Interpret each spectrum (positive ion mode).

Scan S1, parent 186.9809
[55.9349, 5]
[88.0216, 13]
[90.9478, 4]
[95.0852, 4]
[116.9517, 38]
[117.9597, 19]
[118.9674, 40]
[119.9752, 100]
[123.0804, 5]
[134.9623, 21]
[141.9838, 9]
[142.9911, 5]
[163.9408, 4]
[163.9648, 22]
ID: Likely inorganic or metal-containing ion. Observed at 298 s.

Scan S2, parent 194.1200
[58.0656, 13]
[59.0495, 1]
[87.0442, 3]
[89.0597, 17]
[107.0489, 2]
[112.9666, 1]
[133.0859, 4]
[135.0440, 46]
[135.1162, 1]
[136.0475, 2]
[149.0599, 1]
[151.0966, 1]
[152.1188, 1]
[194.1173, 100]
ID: Ion C11H16NO2+, likely [M+H]+ of C11H15NO2; structure open. Observed at 304 s.
Peak assignments: 194.1173: C11H16NO2+ precursor | 135.0440: C8H7O2+ (C3H9N lost) | 87.0442: C4H7O2+ | 58.0656: C3H8N+
Chance of each structure for C11H15NO2 [M+H]+: 20% Butyl 4-aminobenzoate, CCCCOC(=O)c1ccc(N)cc1 | 4% pentyl pyridine-4-carboxylate, CCCCCOC(=O)c1ccncc1 | 76% other

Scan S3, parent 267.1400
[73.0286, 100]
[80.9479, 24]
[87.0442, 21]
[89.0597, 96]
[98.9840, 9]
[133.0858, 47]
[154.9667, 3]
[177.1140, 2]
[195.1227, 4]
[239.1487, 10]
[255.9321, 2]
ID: By mass alone: 89.0597 C4H9O2+, 87.0442 C4H7O2+, 73.0286 C3H5O2+. Possible markers: 89.0597 (polyethylene glycol unit). Observed at 290 s.

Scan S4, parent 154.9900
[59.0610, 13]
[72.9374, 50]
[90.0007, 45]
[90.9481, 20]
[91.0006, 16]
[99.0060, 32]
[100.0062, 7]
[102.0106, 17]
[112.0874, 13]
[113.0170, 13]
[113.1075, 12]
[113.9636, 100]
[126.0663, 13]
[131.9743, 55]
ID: Reads as iron adduct ion (FeC4H7N2O+). Observed at 295 s.

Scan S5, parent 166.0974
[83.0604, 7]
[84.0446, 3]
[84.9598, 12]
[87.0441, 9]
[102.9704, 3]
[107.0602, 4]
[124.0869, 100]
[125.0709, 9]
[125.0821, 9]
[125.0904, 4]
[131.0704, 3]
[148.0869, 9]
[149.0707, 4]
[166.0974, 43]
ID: Ion C8H12N3O+, likely [M+H]+ of C8H11N3O; structure open. Observed at 304 s.
Peak assignments: 166.0974: C8H12N3O+ precursor | 148.0869: C8H10N3+ (H2O lost) | 125.0709: C6H9N2O+ (C2H3N lost) | 124.0869: C6H10N3+ (C2H2O lost) | 83.0604: C4H7N2+ (C4H5NO lost)
Chance of each structure for C8H11N3O [M+H]+: 8% N-(2,4-diaminophenyl)acetamide, CC(=O)Nc1ccc(N)cc1N | 5% CC(=O)Nc1cnc(C)nc1C (in silico) | 3% N-(2,5-dimethylpyrimidin-4-yl)acetamide, CC(=O)Nc1nc(C)ncc1C (in silico) | 84% other

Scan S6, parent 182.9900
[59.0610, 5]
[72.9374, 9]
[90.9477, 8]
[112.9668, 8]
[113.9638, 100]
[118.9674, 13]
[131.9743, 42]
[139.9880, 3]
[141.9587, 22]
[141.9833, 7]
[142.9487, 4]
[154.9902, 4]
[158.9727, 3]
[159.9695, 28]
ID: Likely inorganic or metal-containing ion. Observed at 308 s.

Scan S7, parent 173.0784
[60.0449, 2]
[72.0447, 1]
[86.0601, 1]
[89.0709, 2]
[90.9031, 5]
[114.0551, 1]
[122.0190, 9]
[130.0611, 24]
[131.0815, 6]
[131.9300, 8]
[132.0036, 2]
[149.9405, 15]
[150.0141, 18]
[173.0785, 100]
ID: Ion formula probably C6H14NaO4+. This scan alone may not settle the call. Observed at 300 s.

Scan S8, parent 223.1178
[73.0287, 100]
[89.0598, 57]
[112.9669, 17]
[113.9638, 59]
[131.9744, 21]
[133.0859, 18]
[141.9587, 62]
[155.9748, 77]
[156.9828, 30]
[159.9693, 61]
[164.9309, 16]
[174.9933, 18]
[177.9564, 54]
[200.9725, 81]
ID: Ion C9H19O6+, likely [M+H]+ of C9H18O6; structure open. Much of the strong signal is not assigned to this ion. Observed at 309 s.

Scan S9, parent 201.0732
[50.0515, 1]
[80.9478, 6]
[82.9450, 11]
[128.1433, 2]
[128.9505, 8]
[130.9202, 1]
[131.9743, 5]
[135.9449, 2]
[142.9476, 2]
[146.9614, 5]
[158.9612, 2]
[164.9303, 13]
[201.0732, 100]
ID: Likely inorganic or metal-containing ion. Observed at 303 s.

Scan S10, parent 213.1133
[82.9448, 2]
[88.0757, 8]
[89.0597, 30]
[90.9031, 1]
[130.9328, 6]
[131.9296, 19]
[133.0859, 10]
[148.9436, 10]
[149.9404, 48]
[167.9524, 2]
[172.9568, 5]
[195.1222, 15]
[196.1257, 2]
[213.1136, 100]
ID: Likely inorganic or metal-containing ion. This scan alone may not settle the call. Observed at 289 s.

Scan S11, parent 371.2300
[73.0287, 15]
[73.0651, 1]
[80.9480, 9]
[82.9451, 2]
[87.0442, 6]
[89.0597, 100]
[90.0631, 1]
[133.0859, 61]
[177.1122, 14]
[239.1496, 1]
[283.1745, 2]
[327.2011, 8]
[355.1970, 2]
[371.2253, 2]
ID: By mass alone: 133.0859 C6H13O3+, 89.0597 C4H9O2+, 87.0442 C4H7O2+, 73.0287 C3H5O2+. Possible markers: 133.0859 (polyethylene glycol unit), 89.0597 (polyethylene glycol unit). Observed at 297 s.

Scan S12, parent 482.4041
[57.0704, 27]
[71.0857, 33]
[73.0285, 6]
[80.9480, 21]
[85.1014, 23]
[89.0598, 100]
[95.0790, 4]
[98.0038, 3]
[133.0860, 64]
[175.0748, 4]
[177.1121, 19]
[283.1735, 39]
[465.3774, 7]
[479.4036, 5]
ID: Ion C25H56NO7+, likely [M+NH4]+ of C25H52O7; structure open. Class: Organooxygen compounds. Observed at 299 s.
Peak assignments: 465.3774: C25H53O7+ (NH3 lost) | 85.1014: C6H13+ | 73.0285: C3H5O2+ | 71.0857: C5H11+ | 57.0704: C4H9+
Chance of each structure for C25H52O7 [M+NH4]+: 28% CCCCCCCCCCCCCOCCOCCOCCOCCOCCOCCO | 6% CCCCCCCCCCCC(C)OCCOCCOCCOCCOCCOCCO (in silico) | 66% other

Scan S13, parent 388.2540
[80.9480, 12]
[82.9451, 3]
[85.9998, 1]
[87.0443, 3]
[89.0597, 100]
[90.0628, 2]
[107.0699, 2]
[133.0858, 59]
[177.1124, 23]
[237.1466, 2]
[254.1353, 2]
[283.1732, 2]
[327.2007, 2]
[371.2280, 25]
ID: [M+NH4]+ of C16H34O9, probably Octaethylene glycol, OCCOCCOCCOCCOCCOCCOCCOCCO. Class: Organooxygen compounds. Observed at 298 s.
Peak assignments: 371.2280: C16H35O9+ (NH3 lost) | 177.1124: C8H17O4+ | 133.0858: C6H13O3+ | 89.0597: C4H9O2+
Chance of each structure for C16H34O9 [M+NH4]+: 90% Octaethylene glycol, OCCOCCOCCOCCOCCOCCOCCOCCO | 10% other

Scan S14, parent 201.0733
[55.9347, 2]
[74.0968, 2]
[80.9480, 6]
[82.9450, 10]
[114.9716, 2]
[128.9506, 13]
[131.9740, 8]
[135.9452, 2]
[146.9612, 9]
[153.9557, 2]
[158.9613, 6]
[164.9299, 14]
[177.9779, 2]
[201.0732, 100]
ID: Likely inorganic or metal-containing ion. Observed at 290 s.

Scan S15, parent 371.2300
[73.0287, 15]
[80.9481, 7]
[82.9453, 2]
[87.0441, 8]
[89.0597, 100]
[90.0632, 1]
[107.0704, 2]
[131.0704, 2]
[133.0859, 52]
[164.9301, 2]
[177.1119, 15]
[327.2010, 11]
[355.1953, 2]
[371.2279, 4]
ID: By mass alone: 133.0859 C6H13O3+, 89.0597 C4H9O2+, 87.0441 C4H7O2+, 73.0287 C3H5O2+. Possible markers: 133.0859 (polyethylene glycol unit), 89.0597 (polyethylene glycol unit). Observed at 307 s.

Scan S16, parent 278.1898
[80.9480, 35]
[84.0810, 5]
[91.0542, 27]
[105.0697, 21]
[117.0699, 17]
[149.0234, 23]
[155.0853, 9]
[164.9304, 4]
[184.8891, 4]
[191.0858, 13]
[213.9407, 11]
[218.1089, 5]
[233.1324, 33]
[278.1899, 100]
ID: Ion formula C20H24N+; adduct and structure open. Class: Dibenzocycloheptenes. Observed at 306 s.
Peak assignments: 278.1899: C20H24N+ precursor | 233.1324: C18H17+ (C2H7N lost) | 218.1089: C17H14+• | 191.0858: C15H11+ (C5H13N lost) | 155.0853: C12H11+ | 117.0699: C9H9+ | 105.0697: C8H9+ | 91.0542: C7H7+ | 84.0810: C5H10N+

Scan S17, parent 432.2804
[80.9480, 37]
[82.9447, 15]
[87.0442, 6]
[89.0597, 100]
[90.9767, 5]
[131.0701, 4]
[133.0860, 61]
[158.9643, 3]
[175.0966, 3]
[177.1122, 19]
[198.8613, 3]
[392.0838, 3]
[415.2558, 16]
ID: [M+NH4]+ of C18H38O10, probably Nonaethylene glycol, OCCOCCOCCOCCOCCOCCOCCOCCOCCO. Class: Organooxygen compounds. Observed at 300 s.
Peak assignments: 177.1122: C8H17O4+ | 133.0860: C6H13O3+ | 89.0597: C4H9O2+ | 87.0442: C4H7O2+
Chance of each structure for C18H38O10 [M+NH4]+: 85% Nonaethylene glycol, OCCOCCOCCOCCOCCOCCOCCOCCOCCO | 15% other

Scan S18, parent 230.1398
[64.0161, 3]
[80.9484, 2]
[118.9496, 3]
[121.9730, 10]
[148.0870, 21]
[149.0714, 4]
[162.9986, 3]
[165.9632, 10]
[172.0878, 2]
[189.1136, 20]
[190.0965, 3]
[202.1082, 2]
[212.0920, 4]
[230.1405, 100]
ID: Ion formula C12H16N5+; adduct and structure open. This scan alone may not settle the call. Observed at 308 s.
Peak assignments: 230.1405: C12H16N5+ precursor | 202.1082: C10H12N5+ (C2H4 lost) | 189.1136: C10H13N4+ (C2H3N lost) | 172.0878: C10H10N3+ (C2H6N2 lost) | 148.0870: C8H10N3+ (C4H6N2 lost)

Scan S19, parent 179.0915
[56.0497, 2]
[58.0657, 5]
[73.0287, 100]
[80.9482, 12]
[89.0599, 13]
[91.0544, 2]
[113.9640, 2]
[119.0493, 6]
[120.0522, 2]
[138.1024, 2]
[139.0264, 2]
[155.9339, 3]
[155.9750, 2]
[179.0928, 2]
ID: Tentative formulas, best first: C7H15O5+, score 0.28. By mass alone: 89.0599 C4H9O2+, 73.0287 C3H5O2+. Observed at 308 s.

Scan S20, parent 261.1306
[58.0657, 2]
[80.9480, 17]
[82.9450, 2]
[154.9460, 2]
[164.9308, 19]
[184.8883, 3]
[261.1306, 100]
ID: Ion formula C10H22NaO6+; adduct and structure open. This ion alone may not settle the call. Observed at 306 s.

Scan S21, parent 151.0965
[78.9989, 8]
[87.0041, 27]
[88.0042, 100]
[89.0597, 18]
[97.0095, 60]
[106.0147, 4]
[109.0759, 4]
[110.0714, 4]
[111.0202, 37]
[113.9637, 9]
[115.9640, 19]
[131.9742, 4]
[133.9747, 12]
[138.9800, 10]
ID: Ion formula C6H15O4+; adduct and structure open. Much of the strong signal is not assigned to this ion. Observed at 304 s.

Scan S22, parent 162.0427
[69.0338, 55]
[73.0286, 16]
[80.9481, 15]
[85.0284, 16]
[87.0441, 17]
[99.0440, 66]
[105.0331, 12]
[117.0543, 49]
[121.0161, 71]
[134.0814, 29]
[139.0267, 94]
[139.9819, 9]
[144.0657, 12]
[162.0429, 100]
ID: By mass alone: 105.0331 C7H5O+, 99.0440 C5H7O2+, 87.0441 C4H7O2+, 85.0284 C4H5O2+, 69.0338 C4H5O+. Observed at 295 s.

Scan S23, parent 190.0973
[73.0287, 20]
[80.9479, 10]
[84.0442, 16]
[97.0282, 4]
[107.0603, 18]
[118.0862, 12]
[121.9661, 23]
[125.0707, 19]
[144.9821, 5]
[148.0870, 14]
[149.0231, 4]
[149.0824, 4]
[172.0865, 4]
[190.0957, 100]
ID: Losses from the precursor: H2O to 172.0865, C2H2O to 148.0870. By mass alone: 172.0865 C10H10N3+, 149.0824 C7H9N4+, 148.0870 C8H10N3+, 107.0603 C6H7N2+, 84.0442 C4H6NO+. Possible markers: 84.0442 (glutamate or glutamine fragment). Observed at 306 s.

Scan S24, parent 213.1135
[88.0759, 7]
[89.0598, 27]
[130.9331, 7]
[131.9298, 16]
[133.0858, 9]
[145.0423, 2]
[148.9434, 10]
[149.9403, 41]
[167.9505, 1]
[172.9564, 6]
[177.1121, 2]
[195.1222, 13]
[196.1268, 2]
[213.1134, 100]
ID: Likely inorganic or metal-containing ion. This scan alone may not settle the call. Observed at 301 s.

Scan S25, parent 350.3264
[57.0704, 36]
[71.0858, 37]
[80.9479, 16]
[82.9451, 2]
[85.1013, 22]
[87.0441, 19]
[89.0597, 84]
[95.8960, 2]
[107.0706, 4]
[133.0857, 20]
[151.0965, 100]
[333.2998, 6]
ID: [M+NH4]+ of C19H40O4; a weak lead is 2-[2-(2-tridecoxyethoxy)ethoxy]ethanol, CCCCCCCCCCCCCOCCOCCOCCO or something close to it. Class: Organooxygen compounds. Observed at 303 s.
Peak assignments: 333.2998: C19H41O4+ (NH3 lost) | 151.0965: C6H15O4+ | 107.0706: C4H11O3+ | 87.0441: C4H7O2+ | 85.1013: C6H13+ | 71.0858: C5H11+ | 57.0704: C4H9+
Chance of each structure for C19H40O4 [M+NH4]+: 58% 2-[2-(2-tridecoxyethoxy)ethoxy]ethanol, CCCCCCCCCCCCCOCCOCCOCCO | 7% 2-[2-[2-(11-methyldodecoxy)ethoxy]ethoxy]ethanol, CC(C)CCCCCCCCCCOCCOCCOCCO | 35% other

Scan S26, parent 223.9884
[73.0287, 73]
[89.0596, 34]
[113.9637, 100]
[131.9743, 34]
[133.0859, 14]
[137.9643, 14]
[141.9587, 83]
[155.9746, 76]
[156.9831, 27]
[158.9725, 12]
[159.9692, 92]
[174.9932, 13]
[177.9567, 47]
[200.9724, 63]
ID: Likely inorganic or metal-containing ion. Observed at 289 s.

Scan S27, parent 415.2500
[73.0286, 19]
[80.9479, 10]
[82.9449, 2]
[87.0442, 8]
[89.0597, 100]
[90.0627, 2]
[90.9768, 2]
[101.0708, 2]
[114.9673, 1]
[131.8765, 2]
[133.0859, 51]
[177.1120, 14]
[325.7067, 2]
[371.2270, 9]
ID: Tentative formulas, best first: C22H39O5S+, score 0.20. By mass alone: 133.0859 C6H13O3+, 89.0597 C4H9O2+, 87.0442 C4H7O2+, 73.0286 C3H5O2+. Possible markers: 133.0859 (polyethylene glycol unit), 89.0597 (polyethylene glycol unit). Observed at 291 s.

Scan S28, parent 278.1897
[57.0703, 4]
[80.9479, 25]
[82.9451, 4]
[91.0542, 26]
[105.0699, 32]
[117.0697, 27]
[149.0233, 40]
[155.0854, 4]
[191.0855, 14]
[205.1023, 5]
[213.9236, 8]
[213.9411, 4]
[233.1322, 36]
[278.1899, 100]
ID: Ion formula C20H24N+; adduct and structure open. Class: Dibenzocycloheptenes. Observed at 294 s.
Peak assignments: 278.1899: C20H24N+ precursor | 233.1322: C18H17+ (C2H7N lost) | 191.0855: C15H11+ (C5H13N lost) | 155.0854: C12H11+ | 117.0697: C9H9+ | 105.0699: C8H9+ | 91.0542: C7H7+ | 57.0703: C4H9+

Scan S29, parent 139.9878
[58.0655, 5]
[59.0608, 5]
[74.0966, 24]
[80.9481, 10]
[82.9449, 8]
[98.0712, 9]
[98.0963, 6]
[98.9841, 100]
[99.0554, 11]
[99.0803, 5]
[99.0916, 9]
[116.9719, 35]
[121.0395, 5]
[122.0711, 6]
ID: Likely inorganic or metal-containing ion. This scan alone may not settle the call. Observed at 307 s.

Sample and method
Instrument: Q Exactive
Preparation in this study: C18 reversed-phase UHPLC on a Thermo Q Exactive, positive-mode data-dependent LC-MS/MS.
Material: standard mix
Method: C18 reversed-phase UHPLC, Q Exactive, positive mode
Run type: standard
Dataset: EMP 500 Metabolomics
Accession: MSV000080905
